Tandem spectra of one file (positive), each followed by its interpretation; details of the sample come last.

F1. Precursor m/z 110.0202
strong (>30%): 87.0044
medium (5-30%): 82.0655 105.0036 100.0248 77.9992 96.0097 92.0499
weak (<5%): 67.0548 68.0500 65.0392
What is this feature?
No confident match or formula. Observed at 1.6 min.

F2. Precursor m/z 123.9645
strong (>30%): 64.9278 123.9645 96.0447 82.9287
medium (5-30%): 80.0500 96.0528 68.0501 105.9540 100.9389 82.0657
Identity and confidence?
Losses from the precursor: H2O to 105.9540. Observed at 1.7 min.

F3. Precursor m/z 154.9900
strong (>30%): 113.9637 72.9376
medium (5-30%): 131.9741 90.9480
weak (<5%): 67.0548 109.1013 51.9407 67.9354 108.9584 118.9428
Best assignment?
Likely inorganic or metal-containing ion. Confidence 0.80. Observed at 1.7 min.

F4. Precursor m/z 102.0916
strong (>30%): 102.0916 [C5H12NO+ (precursor)] 97.0079 57.0705 [C4H9+ (loss of CH3NO)]
medium (5-30%): 60.0450 [C2H6NO+ (loss of C3H6)] 78.9975 85.0288 84.0812 [C5H10N+ (loss of H2O)] 58.0658 [C3H8N+ (loss of C2H4O)] 74.0969 [C4H12N+ (loss of CO)] 60.9871
What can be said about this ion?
Ion formula C5H12NO+; adduct and structure open. Confidence 0.90. Observed at 1.7 min.

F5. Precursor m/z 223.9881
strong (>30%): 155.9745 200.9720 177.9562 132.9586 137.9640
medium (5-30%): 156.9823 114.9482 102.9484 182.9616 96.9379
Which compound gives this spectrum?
Likely inorganic or metal-containing ion. Confidence 0.80. Observed at 1.7 min.

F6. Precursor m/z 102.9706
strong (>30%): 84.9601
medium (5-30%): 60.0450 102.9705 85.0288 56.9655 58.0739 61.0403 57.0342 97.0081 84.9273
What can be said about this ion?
Reads as calcium adduct ion (CaC2H2NNa+). Confidence 0.59. Observed at 1.7 min.

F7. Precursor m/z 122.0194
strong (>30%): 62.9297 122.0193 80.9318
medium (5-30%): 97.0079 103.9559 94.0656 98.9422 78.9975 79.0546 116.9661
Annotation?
No confident match or formula. Observed at 1.7 min.

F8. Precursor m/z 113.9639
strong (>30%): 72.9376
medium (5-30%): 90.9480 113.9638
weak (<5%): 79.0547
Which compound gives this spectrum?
Reads as iron adduct ion (FeC2H4NO+). Confidence 0.97. Observed at 1.8 min.

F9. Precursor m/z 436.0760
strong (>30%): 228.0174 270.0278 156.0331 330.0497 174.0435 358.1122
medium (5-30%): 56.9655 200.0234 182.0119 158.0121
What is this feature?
Unassigned. Observed at 1.8 min.

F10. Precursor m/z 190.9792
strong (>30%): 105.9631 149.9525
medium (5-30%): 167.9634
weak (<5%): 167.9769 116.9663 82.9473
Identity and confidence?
Likely inorganic or metal-containing ion. Confidence 0.80. Observed at 1.8 min.

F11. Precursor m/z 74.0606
strong (>30%): 74.0605 [C3H8NO+ (precursor)] 56.0502 [C3H6N+ (loss of H2O)]
medium (5-30%): 57.0342 [C3H5O+ (loss of NH3)]
weak (<5%): 58.0659 57.0705 59.0736
Identity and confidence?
Best ion formula, uncertain: C3H8NO+. Confidence 0.89. Observed at 1.8 min.
Ranked candidates for C3H7NO [M+H]+: 2-aminoprop-2-en-1-ol, C=C(N)CO, p=0.15 | N-Methylacetamide, CNC(C)=O, p=0.11 | Propanamide, CCC(N)=O, p=0.09 | 3-aminoprop-2-en-1-ol, NC=CCO, p=0.08 | Aminoacetone, CC(=O)CN, p=0.07 | something else, p=0.50

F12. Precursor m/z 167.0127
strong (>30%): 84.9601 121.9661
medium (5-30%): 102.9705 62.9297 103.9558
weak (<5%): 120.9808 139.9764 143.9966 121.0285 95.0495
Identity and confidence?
Likely inorganic or metal-containing ion. Confidence 0.80. Observed at 1.9 min.

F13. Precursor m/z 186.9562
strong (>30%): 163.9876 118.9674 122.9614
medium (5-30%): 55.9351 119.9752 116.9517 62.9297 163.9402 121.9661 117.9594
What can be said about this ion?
Likely inorganic or metal-containing ion. Confidence 0.65. Observed at 1.9 min.

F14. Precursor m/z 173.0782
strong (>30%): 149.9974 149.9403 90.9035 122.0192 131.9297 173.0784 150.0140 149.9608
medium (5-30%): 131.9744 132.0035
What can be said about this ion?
Likely inorganic or metal-containing ion. A better scan would help confirm this. Confidence 0.78. Observed at 1.9 min.

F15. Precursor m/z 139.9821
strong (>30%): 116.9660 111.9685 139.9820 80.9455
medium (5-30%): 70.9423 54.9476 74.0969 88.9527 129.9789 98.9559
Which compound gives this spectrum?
Likely inorganic or metal-containing ion. Confidence 0.80. Observed at 1.9 min.

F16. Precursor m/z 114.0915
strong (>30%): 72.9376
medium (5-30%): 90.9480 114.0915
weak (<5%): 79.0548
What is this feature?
Best ion formula, uncertain: C6H12NO+. Some main peaks are unassigned, so the spectrum may be mixed. Observed at 1.9 min.

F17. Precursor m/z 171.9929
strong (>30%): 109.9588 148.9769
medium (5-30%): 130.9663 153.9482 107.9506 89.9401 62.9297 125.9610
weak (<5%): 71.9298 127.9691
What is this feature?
Likely inorganic or metal-containing ion. Confidence 0.80. Observed at 1.9 min.

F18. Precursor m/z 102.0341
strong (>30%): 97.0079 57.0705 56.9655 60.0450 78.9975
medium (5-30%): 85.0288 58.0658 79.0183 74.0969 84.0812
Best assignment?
No annotation. Observed at 1.9 min.

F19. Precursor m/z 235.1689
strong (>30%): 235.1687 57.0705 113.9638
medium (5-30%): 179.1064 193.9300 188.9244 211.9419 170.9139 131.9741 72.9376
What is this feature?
Ion formula C15H23O2+; adduct and structure open. A better scan would help confirm this. Observed at 2.0 min.

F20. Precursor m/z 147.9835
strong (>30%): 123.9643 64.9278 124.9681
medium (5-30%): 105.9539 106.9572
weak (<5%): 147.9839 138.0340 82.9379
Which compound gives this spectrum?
Likely inorganic or metal-containing ion. Confidence 0.80. Observed at 2.0 min.

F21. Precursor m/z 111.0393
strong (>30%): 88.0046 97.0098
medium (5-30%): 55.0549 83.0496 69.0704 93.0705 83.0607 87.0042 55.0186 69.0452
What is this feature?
Unassigned. Observed at 2.0 min.

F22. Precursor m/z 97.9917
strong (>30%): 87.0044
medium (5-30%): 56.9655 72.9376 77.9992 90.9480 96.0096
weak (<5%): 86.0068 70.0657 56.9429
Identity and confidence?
Reads as magnesium adduct ion (MgC2H4NS+). Confidence 0.91. Observed at 2.0 min.

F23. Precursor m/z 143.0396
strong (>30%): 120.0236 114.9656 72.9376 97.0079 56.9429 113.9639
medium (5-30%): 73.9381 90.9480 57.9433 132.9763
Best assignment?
No annotation. Observed at 2.0 min.

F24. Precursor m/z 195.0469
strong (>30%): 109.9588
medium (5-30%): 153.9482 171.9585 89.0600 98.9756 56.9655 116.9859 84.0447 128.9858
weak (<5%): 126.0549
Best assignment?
Unknown. Observed at 2.0 min.

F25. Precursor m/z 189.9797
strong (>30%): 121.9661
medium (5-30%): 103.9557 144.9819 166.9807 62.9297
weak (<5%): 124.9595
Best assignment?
Likely inorganic or metal-containing ion. Confidence 0.80. Observed at 2.0 min.

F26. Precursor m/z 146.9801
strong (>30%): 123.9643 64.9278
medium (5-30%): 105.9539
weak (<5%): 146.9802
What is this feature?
Reads as magnesium adduct ion (MgC2H4N2O2Cl+). Confidence 0.69. Observed at 2.0 min.

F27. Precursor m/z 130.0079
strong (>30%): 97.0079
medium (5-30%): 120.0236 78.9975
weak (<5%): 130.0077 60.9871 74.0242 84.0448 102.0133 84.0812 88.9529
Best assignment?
Reads as aluminium adduct ion (AlC3H5NO3+). Confidence 0.52. Observed at 2.0 min.

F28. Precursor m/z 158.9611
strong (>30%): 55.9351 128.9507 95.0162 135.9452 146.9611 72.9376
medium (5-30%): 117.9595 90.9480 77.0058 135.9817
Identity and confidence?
Likely inorganic or metal-containing ion. Confidence 0.80. Observed at 2.0 min.

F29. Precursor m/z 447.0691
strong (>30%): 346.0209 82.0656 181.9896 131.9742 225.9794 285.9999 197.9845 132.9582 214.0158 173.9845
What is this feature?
Small ions: 82.0656 C5H8N+. Observed at 2.1 min.

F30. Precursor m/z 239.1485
strong (>30%): 89.0601 [C4H9O2+] 133.0858 [C6H13O3+]
medium (5-30%): 215.9937 239.1497 [C10H23O6+ (precursor)] 198.0008 105.0337 [C7H5O+] 55.9351
weak (<5%): 84.9602 216.0089 55.0550
Annotation?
[M+H]+ of C10H22O6; probably pentaethylene glycol, OCCOCCOCCOCCOCCO or a near isomer. Likely class: Organooxygen compounds. Confidence 0.79. Observed at 2.1 min.
Ranked candidates for C10H22O6 [M+H]+: pentaethylene glycol, OCCOCCOCCOCCOCCO, p=0.39 | something else, p=0.61

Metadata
Mass spectrometer: q-exactive plus
Run type: standard
Project: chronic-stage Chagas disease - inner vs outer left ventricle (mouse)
